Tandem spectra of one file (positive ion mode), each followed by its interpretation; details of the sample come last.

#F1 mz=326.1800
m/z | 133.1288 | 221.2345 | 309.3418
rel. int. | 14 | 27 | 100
Ion formula C13H28NO8+; adduct and structure open. This scan alone may not settle the call. Some main peaks are unassigned, so the spectrum may be mixed. Retention time: 252 s.

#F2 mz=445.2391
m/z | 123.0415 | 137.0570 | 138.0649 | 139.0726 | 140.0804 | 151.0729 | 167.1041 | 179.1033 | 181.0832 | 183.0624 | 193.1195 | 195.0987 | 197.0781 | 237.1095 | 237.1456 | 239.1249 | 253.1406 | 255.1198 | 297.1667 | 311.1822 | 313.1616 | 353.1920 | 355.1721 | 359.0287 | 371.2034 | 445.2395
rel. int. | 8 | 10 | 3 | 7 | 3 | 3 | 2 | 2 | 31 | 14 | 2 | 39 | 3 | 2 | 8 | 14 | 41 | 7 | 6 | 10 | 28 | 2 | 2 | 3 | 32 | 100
Tentative composition C20H38NaO9+. Retention time: 255 s.
Peak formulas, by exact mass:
  123.0415 C5H8NaO2+
  137.0570 C6H10NaO2+
  139.0726 C6H12NaO2+
  151.0729 C7H12NaO2+
  167.1041 C8H16NaO2+
  179.1033 C9H16NaO2+
  181.0832 C8H14NaO3+
  183.0624 C7H12NaO4+
  193.1195 C10H18NaO2+
  195.0987 C9H16NaO3+
  197.0781 C8H14NaO4+
  237.1095 C11H18NaO4+
  237.1456 C12H22NaO3+
  239.1249 C11H20NaO4+
  253.1406 C12H22NaO4+ loss of C8H16O5
  255.1198 C11H20NaO5+ loss of C9H18O4
  297.1667 C14H26NaO5+ loss of C6H12O4
  311.1822 C15H28NaO5+ loss of C5H10O4
  313.1616 C14H26NaO6+ loss of C6H12O3
  353.1920 C17H30NaO6+ loss of C3H8O3
  445.2395 C20H38NaO9+ precursor

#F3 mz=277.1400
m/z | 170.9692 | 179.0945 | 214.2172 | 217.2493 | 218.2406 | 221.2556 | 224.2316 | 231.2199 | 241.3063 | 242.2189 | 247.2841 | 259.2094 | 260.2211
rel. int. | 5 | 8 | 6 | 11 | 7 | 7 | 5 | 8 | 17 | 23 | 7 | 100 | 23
Tentative composition C14H22NaO4+. This ion alone may not settle the call. Some main peaks are unassigned, so the spectrum may be mixed. Retention time: 256 s.

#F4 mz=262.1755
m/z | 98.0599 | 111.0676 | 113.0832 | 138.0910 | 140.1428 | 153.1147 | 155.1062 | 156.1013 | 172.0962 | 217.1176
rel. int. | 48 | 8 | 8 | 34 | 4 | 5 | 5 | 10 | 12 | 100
Precursor loses C2H7N to 217.1176. Candidate ion formulas, none certain: C11H24N3O4+ 0.49. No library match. Retention time: 258 s.

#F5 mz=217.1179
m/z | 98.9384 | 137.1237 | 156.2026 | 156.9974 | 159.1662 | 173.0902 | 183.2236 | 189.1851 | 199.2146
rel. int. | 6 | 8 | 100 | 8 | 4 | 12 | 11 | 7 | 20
Ion formula C9H17N2O4+; adduct and structure open. This scan alone may not settle the call. Some main peaks are unassigned, so the spectrum may be mixed. Retention time: 259 s.

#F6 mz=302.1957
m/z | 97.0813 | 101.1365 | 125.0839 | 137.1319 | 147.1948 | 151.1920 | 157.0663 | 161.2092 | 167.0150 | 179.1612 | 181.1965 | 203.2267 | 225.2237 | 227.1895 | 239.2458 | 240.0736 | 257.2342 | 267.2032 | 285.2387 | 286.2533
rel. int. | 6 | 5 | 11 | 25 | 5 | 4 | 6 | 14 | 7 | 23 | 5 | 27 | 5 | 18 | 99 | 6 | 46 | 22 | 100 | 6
Tentative composition C15H28NO5+. This scan alone may not settle the call. Some main peaks are unassigned, so the spectrum may be mixed. Retention time: 259 s.

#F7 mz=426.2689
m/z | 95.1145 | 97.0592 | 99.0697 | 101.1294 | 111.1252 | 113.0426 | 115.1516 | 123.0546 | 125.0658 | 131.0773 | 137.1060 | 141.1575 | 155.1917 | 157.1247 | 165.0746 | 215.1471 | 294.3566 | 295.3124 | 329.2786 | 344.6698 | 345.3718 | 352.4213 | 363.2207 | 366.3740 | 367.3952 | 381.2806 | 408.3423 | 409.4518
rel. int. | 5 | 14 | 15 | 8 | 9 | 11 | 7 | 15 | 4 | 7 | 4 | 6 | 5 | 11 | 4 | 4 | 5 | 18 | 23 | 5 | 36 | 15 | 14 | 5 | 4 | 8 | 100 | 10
Tentative composition C19H40NO9+. This scan alone may not settle the call. Some main peaks are unassigned, so the spectrum may be mixed. Retention time: 260 s.

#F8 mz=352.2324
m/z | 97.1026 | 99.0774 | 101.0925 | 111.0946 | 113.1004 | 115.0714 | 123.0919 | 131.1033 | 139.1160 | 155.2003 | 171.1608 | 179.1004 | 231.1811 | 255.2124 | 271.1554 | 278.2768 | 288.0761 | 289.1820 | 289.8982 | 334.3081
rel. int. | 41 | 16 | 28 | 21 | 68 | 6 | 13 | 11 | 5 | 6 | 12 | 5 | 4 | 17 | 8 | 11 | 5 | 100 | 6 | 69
Ion formula C16H34NO7+; adduct and structure open. This scan alone may not settle the call. Some main peaks are unassigned, so the spectrum may be mixed. Retention time: 262 s.

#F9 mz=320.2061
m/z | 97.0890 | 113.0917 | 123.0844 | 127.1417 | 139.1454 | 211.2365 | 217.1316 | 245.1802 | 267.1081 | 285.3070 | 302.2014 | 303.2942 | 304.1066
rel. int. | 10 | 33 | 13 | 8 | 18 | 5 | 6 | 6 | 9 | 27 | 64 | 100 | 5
Ion formula C15H30NO6+; adduct and structure open. This scan alone may not settle the call. Some main peaks are unassigned, so the spectrum may be mixed. Retention time: 263 s.

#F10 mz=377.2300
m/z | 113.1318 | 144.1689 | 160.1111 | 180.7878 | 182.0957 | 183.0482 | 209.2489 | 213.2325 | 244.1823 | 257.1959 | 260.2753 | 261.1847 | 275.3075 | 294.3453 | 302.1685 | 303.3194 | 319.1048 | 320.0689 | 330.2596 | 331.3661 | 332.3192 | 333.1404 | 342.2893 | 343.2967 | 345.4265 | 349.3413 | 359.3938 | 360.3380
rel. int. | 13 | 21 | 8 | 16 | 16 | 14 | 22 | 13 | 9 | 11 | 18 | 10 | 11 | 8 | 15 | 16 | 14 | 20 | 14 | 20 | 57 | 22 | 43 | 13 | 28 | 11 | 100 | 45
Small ions: 160.1111 C11H14N+, 113.1318 C8H17+. No formula scored well. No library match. Retention time: 264 s.

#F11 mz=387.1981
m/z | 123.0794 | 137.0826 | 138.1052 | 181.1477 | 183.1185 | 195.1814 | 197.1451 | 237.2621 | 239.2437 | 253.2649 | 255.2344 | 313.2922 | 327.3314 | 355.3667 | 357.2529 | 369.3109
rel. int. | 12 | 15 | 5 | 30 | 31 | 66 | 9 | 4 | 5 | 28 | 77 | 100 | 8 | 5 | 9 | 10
Tentative composition C17H32NaO8+. This scan alone may not settle the call. Some main peaks are unassigned, so the spectrum may be mixed. Retention time: 266 s.

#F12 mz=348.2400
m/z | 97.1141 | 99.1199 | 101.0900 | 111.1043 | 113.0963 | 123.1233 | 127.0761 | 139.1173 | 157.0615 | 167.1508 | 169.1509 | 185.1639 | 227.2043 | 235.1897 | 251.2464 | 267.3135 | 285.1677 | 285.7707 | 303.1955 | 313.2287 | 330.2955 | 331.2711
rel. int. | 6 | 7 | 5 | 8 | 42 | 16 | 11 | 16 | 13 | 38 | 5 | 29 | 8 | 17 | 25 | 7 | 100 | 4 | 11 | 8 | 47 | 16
Small ions: 127.0761 C7H11O2+, 113.0963 C7H13O+. No formula scored well. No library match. Retention time: 267 s.

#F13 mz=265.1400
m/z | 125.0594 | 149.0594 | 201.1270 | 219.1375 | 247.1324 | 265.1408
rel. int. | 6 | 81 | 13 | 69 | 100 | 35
Tentative composition C10H21N2O6+. This spectrum alone may not be enough to confirm it. Retention time: 267 s.

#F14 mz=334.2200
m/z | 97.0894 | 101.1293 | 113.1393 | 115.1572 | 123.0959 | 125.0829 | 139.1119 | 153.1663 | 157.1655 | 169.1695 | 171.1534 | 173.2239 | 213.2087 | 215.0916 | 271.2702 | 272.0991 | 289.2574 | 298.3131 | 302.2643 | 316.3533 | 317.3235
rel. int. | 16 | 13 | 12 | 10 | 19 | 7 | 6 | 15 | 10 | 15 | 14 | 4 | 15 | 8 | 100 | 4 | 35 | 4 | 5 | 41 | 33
Small ions: 169.1695 C10H21N2+, 139.1119 C9H15O+. No formula scored well. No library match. Retention time: 270 s.

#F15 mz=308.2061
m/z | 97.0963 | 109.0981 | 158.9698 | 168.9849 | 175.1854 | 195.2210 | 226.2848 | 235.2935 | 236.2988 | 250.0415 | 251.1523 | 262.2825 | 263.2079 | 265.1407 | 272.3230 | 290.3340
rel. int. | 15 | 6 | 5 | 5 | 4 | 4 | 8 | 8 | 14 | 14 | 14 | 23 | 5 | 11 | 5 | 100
Tentative composition C14H30NO6+. This ion alone may not settle the call. Some main peaks are unassigned, so the spectrum may be mixed. Retention time: 271 s.

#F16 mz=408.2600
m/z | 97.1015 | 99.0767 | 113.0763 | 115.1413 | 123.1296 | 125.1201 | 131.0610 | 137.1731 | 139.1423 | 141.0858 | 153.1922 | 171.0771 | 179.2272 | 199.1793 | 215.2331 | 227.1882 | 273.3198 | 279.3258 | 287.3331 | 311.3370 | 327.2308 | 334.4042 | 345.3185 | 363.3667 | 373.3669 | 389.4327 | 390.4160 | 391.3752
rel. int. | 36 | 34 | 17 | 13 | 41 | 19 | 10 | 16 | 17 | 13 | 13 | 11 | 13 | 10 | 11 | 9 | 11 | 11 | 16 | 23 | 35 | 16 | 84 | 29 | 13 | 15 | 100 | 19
Tentative composition C19H38NO8+. This scan alone may not settle the call. Some main peaks are unassigned, so the spectrum may be mixed. Retention time: 273 s.

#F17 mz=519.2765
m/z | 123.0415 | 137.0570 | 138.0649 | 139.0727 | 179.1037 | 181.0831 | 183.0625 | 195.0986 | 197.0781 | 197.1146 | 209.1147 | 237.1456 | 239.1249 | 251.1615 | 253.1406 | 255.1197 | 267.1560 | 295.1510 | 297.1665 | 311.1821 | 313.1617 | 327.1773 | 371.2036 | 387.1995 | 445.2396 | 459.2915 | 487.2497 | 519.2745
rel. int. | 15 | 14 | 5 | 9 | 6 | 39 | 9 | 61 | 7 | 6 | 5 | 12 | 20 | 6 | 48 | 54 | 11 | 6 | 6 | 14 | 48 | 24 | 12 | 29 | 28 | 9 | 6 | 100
Candidate ion formulas, none certain: C23H44NaO11+ 0.15. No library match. Retention time: 274 s.

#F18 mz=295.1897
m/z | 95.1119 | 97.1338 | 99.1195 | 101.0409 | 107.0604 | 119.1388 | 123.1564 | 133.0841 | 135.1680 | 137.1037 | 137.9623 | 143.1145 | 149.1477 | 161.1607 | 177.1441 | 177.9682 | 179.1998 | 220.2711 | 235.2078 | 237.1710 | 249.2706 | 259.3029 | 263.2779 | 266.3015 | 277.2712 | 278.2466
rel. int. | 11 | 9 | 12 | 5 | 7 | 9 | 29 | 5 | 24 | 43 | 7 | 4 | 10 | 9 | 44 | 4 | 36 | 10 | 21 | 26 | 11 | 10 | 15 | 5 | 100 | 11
Ion formula C17H27O4+; adduct and structure open. This scan alone may not settle the call. Some main peaks are unassigned, so the spectrum may be mixed. Retention time: 275 s.

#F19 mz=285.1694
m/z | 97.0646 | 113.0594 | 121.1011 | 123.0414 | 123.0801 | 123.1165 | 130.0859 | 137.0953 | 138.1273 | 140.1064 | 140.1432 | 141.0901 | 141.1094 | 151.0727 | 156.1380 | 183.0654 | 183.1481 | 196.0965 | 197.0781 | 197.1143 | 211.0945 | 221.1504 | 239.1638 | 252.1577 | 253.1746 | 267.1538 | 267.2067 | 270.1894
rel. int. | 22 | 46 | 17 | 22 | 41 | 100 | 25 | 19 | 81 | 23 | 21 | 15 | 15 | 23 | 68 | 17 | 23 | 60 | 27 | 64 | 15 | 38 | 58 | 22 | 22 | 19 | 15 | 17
Precursor loses CH2O2 to 239.1638, C6H10O5 to 123.1165. Small ions: 140.1432 C9H18N+, 138.1273 C9H16N+, 123.1165 C9H15+, 121.1011 C9H13+. Candidate ion formulas, none certain: C16H21N4O+ 0.23. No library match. Retention time: 277 s.

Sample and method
Organism: Homo sapiens
Instrument: LTQ Orbitrap Velos
Study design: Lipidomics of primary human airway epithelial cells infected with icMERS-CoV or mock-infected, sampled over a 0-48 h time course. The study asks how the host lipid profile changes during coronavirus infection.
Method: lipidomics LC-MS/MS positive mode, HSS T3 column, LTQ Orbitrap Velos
Material: primary human airway epithelial cells
Treatment: icMERS-CoV infection
Time: 12 h
Data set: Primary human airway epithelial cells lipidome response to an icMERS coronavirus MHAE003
